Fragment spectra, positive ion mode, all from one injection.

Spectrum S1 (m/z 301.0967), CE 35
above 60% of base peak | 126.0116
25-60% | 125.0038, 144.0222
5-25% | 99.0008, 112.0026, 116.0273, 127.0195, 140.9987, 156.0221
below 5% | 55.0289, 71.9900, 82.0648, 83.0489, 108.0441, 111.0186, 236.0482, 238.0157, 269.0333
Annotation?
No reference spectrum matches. Formula candidates: C11H17N4O4S+ (score 0.43, explains 94%). Low-mass fragments fit 112.0026 C4H2NO3+. The spectrum may be mixed. Retention 5.5 min.

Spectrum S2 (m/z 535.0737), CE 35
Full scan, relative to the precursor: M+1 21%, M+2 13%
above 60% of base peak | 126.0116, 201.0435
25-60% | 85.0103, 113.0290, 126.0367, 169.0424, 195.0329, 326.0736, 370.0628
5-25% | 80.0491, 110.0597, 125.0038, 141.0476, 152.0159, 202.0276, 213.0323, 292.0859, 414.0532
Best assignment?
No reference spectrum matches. Formula candidates: C25H19N4O6S2+ (score 0.19, explains 100%). Low-mass fragments fit 110.0597 C6H8NO+, 80.0491 C5H6N+. Retention 5.7 min.

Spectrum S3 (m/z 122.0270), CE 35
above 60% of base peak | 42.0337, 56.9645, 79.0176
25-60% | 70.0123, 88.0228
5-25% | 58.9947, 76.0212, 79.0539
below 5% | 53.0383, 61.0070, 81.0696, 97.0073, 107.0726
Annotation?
Best ion formula, uncertain: C3H8NO2S+. Possibly formed in the source. Some main peaks are unassigned, so the spectrum may be mixed. The spectrum may be mixed. Retention 5.7 min.

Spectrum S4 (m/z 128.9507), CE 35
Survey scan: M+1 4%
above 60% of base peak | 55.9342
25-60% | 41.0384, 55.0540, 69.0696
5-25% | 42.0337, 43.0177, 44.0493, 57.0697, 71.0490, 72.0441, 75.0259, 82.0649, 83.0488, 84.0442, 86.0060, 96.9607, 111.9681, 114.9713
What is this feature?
Best ion formula, uncertain: C2H3Cl2O2+. The call may need more than this one scan. Some main peaks are unassigned, so the spectrum may be mixed. Retention 5.9 min.

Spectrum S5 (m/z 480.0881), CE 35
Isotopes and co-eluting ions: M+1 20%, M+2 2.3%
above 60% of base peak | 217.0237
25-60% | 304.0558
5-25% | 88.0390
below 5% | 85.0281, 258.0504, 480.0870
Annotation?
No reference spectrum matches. Formula candidates: C19H18N3O12+ (score 0.19, explains 100%). Losses from the precursor: C6H8O6 to 304.0558. Low-mass fragments fit 88.0390 C3H6NO2+. Retention 6.1 min.

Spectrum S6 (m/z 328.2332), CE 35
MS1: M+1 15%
above 60% of base peak | 89.0594 [C4H9O2+], 98.9838
25-60% | 133.0855 [C6H13O3+], 283.1748 [C12H27O7+ (C2H7N lost)]
5-25% | 98.0196, 103.0387 [C4H7O3+], 173.8058, 212.1768, 232.7935, 253.0502
Best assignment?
Best ion formula, uncertain: C14H34NO7+. Confidence 0.67. Retention 6.1 min.
Chance of each structure for C14H30O7 [M+NH4]+: 51% CCOCCOCCOCCOCCOCCOCCO | 49% not listed

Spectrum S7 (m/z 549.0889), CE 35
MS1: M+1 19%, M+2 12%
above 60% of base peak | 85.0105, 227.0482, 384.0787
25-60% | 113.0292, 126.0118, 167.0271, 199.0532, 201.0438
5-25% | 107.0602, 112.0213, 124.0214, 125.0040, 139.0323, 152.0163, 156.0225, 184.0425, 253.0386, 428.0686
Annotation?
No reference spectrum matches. No confident formula. Low-mass fragments fit 107.0602 C6H7N2+. Retention 6.2 min.

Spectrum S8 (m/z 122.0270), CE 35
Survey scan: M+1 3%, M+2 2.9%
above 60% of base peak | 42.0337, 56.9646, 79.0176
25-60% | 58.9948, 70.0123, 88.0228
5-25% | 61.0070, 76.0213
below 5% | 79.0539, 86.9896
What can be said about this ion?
Best ion formula, uncertain: C3H8NO2S+. The call may need more than this one scan. Some main peaks are unassigned, so the spectrum may be mixed. Retention 6.2 min.

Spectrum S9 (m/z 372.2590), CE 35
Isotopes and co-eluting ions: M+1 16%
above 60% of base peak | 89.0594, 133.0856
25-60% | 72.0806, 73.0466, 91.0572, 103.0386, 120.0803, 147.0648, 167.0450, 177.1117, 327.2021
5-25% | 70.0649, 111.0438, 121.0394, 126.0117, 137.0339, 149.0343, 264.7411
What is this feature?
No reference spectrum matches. No confident formula. Low-mass fragments fit 147.0648 C6H11O4+, 133.0856 C6H13O3+, 120.0803 C8H10N+, 111.0438 C6H7O2+, 103.0386 C4H7O3+, 89.0594 C4H9O2+, 72.0806 C4H10N+, 70.0649 C4H8N+. Retention 6.3 min.

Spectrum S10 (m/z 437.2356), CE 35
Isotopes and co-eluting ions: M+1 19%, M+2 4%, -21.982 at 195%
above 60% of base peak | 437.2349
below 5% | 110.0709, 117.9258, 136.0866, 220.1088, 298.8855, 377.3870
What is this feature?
The ion is C18H38NaO10+. This ion alone may not settle the call. Retention 6.5 min.

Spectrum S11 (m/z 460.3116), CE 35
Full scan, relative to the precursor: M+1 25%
above 60% of base peak | 89.0594 [C4H9O2+], 133.0855 [C6H13O3+]
5-25% | 75.9873, 87.0437 [C4H7O2+], 177.1117 [C8H17O4+], 221.1379 [C10H21O5+], 253.7776, 386.3845, 415.2529 [C18H39O10+ (C2H7N lost)], 442.6704, 460.3109 [C20H46NO10+ (precursor)]
below 5% | 375.4421, 378.8352
Best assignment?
[M+NH4]+ of C20H42O10; best candidate, uncertain: PEG-10EO, CCOCCOCCOCCOCCOCCOCCOCCOCCOCCO. Likely class: Organooxygen compounds. Confidence 0.53. Retention 6.5 min.
Chance of each structure for C20H42O10 [M+NH4]+: 53% PEG-10EO, CCOCCOCCOCCOCCOCCOCCOCCOCCOCCO | 47% not listed

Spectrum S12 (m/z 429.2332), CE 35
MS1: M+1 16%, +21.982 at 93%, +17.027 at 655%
above 60% of base peak | 89.0594 [C4H9O2+], 103.0386 [C4H7O3+]
25-60% | 87.0437 [C4H7O2+], 133.0855 [C6H13O3+]
5-25% | 85.0103, 113.0291, 121.0392, 125.0038, 126.0117, 127.0149, 131.0698 [C6H11O3+], 138.0118, 138.9827, 147.0651 [C6H11O4+], 167.0271, 177.1123 [C8H17O4+], 201.0440, 227.0483
What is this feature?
Best ion formula, uncertain: C18H37O11+. Confidence 0.80. Retention 6.6 min.

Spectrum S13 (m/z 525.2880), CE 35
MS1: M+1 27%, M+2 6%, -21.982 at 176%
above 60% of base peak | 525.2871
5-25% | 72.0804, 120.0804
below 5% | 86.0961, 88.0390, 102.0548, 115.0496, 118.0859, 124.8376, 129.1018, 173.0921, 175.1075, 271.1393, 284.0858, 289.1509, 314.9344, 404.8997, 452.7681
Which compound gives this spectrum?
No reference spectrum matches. No confident formula. Low-mass fragments fit 129.1018 C6H13N2O+, 120.0804 C8H10N+, 118.0859 C5H12NO2+, 115.0496 C4H7N2O2+, 102.0548 C4H8NO2+, 88.0390 C3H6NO2+, 86.0961 C5H12N+, 72.0804 C4H10N+. Retention 6.7 min.

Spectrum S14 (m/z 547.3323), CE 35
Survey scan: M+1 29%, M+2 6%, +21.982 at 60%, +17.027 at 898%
above 60% of base peak | 89.0594 [C4H9O2+ (piece *CCOCCO)], 133.0857 [C6H13O3+ (piece *CCOCCOCCO)]
5-25% | 87.0438 [C4H7O2+], 103.0387 [C4H7O3+], 177.1120 [C8H17O4+ (piece *CCOCCOCCOCCO)]
below 5% | 131.0700 [C6H11O3+], 175.0962, 221.1385
Annotation?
Likely dodecaethylene glycol, OCCOCCOCCOCCOCCOCCOCCOCCOCCOCCOCCOCCO (C24H50O13, [M+H]+). Likely class: Organooxygen compounds. Confidence 0.83. Retention 6.8 min.
Chance of each structure for C24H50O13 [M+H]+: 83% dodecaethylene glycol, OCCOCCOCCOCCOCCOCCOCCOCCOCCOCCOCCOCCO | 17% not listed

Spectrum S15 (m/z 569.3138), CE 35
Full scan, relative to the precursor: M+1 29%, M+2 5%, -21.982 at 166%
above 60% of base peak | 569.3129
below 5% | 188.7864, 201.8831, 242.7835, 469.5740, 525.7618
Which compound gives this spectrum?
The ion is C24H50NaO13+. This ion alone may not settle the call. Retention 6.8 min.

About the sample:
Organism or sample type: Homo sapiens
Instrument: Thermo Orbitrap Fusion Lumos Tribrid
Sample metadata: treatment: CD19 CAR T cell therapy; material: bone marrow serum; method: reversed-phase positive; clinical group: leukemia, long-term responder to CD19 CAR T therapy; time: day 28 after CAR T infusion; sample source: Bone marrow serum
Data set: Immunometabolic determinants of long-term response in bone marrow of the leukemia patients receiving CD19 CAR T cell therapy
